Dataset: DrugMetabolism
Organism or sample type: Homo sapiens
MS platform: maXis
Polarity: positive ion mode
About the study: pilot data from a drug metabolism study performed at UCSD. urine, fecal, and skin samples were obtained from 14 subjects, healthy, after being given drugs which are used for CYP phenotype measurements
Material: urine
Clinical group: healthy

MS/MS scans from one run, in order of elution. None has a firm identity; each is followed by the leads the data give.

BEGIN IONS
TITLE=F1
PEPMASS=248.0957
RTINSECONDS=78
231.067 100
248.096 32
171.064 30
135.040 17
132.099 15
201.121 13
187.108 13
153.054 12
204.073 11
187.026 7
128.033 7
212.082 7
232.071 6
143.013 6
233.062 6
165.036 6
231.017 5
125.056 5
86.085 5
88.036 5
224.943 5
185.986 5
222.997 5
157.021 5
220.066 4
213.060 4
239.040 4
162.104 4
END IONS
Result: Mass differences fit NH3 to 231.067. Best ion formula, uncertain: C10H18NO4S+. This scan alone may not settle the call.

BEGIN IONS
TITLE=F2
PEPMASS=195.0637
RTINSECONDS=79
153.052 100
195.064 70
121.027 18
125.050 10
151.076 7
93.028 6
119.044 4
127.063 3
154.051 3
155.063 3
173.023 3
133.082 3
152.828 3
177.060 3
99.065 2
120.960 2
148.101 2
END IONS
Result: Mass differences fit C2H2O to 153.052. Best ion formula, uncertain: C10H11O4+. This scan alone may not settle the call. Some main peaks are unassigned, so the spectrum may be mixed.

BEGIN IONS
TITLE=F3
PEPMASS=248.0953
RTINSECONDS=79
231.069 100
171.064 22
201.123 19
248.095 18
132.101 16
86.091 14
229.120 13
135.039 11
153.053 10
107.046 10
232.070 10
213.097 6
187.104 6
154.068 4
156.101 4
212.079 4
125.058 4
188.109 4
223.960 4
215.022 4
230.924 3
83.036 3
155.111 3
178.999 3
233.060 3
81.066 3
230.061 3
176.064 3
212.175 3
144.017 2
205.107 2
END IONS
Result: Mass differences fit NH3 to 231.069. Best ion formula, uncertain: C10H18NO4S+. This scan alone may not settle the call.

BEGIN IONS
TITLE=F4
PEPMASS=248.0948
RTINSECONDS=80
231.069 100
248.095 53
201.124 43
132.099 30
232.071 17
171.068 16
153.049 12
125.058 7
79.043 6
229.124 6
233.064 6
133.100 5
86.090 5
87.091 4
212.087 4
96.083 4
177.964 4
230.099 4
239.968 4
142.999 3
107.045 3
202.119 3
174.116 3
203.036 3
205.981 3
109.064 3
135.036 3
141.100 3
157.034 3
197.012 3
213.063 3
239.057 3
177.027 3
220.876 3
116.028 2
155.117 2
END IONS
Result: Mass differences fit NH3 to 231.069. Best ion formula, uncertain: C10H18NO4S+. This scan alone may not settle the call.

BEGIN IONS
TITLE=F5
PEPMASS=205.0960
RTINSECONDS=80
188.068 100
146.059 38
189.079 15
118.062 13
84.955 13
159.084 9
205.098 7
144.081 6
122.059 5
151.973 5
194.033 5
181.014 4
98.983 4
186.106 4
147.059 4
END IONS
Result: Mass differences fit NH3 to 188.068. Likely Tryptophan, NC(Cc1c[nH]c2ccccc12)C(=O)O (C11H12N2O2, [M+H]+).
Chance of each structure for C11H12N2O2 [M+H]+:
0.81 Tryptophan, NC(Cc1c[nH]c2ccccc12)C(=O)O
0.19 other

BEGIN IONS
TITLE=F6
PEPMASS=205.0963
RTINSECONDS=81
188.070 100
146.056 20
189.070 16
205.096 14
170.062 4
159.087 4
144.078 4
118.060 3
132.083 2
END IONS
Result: Mass differences fit NH3 to 188.070. Likely Tryptophan, NC(Cc1c[nH]c2ccccc12)C(=O)O (C11H12N2O2, [M+H]+). This scan alone may not settle the call.
Chance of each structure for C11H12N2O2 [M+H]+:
0.72 Tryptophan, NC(Cc1c[nH]c2ccccc12)C(=O)O
0.28 other

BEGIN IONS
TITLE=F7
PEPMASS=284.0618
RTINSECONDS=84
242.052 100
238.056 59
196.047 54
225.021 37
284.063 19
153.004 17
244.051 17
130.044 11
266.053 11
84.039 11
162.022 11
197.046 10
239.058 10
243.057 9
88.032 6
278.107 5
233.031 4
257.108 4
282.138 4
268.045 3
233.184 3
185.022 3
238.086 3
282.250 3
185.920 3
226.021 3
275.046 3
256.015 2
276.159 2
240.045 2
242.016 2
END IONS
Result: Mass differences fit C2H2O to 242.052, CH2O2 to 238.056. [M+H]+ of C9H17NO5S2; best candidate, uncertain: 2-acetamido-3-(2-ethylsulfonylethylsulfanyl)propanoic acid, CCS(=O)(=O)CCSCC(NC(C)=O)C(=O)O. Likely class: Carboxylic acids and derivatives.
Chance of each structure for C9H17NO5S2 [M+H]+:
0.50 2-acetamido-3-(2-ethylsulfonylethylsulfanyl)propanoic acid, CCS(=O)(=O)CCSCC(NC(C)=O)C(=O)O
0.03 CC(=O)NC(CSCCCS(C)(=O)=O)C(=O)O (in silico)
0.47 other

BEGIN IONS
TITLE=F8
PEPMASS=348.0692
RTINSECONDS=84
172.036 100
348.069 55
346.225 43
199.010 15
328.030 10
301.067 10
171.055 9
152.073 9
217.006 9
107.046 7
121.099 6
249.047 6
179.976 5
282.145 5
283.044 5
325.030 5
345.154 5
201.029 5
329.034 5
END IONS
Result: Mass differences fit C6H8O6 to 172.036. Best ion formula, uncertain: C14H15NNaO8+. This ion alone may not settle the call.

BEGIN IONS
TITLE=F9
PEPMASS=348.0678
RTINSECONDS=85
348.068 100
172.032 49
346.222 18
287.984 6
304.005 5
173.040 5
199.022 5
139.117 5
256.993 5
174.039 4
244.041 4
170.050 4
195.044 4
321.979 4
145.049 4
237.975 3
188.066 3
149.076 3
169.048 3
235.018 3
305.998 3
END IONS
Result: Best ion formula, uncertain: C14H15NNaO8+. This ion alone may not settle the call.

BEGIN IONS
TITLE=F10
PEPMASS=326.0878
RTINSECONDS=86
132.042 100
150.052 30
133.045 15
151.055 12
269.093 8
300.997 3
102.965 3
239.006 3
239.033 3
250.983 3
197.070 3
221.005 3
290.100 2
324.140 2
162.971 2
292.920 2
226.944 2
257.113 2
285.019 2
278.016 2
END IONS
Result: Best ion formula, uncertain: C14H16NO8+.

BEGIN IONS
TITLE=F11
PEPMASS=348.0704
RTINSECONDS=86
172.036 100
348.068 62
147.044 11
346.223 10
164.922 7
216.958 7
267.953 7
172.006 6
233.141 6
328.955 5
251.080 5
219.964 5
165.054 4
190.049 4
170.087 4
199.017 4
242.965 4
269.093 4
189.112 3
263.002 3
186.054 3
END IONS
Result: Mass differences fit C6H8O6 to 172.036. Best ion formula, uncertain: C14H15NNaO8+. This ion alone may not settle the call.

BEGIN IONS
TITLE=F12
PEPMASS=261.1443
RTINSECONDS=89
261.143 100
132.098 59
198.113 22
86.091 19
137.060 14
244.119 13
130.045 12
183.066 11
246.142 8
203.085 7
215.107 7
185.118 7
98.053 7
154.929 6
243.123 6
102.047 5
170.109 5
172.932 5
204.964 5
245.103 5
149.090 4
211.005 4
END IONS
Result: Mass differences fit NH3 to 244.119. Peaks explained: 244.119 C11H18NO5+, 198.113 C10H16NO3+, 137.060 C8H9O2+. Likely formula C11H20N2O5 ([M+H]+, ion C11H21N2O5+).

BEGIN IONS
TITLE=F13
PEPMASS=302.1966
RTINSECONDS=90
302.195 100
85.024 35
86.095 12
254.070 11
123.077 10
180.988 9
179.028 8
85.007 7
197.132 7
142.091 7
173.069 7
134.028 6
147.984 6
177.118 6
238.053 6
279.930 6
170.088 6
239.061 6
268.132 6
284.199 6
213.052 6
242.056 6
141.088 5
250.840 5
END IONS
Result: Best ion formula, uncertain: C15H28NO5+. This scan alone may not settle the call.

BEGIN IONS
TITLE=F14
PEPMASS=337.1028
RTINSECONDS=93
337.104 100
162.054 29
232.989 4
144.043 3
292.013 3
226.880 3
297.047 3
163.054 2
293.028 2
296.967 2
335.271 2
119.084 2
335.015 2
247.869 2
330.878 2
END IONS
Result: Ion formula C18H18NaO5+; adduct and structure open. This ion alone may not settle the call.

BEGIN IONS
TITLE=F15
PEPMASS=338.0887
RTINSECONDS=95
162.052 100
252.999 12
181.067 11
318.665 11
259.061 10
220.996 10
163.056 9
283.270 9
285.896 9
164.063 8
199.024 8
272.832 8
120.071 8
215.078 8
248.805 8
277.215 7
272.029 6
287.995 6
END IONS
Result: Candidate ion formulas, none certain: C16H20NO3S2+ (score 0.08, explains 62%).
